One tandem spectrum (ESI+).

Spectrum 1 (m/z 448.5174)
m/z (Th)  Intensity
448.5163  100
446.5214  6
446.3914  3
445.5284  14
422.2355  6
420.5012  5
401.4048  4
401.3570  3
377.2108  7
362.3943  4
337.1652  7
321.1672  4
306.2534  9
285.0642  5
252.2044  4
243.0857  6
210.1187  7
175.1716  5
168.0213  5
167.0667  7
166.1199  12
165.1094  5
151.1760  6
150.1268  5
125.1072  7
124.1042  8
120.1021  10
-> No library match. No confident formula. By mass alone: 150.1268 C10H16N+, 125.1072 C7H13N2+, 120.1021 C5H14NO2+. tR 769 s.

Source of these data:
Source given for the study: Pseudomonas aeruginosa group
Acquired on: maXis
Health: cystic fibrosis
Material: sputum (uncultured)
Study: WinCF pH Experiments
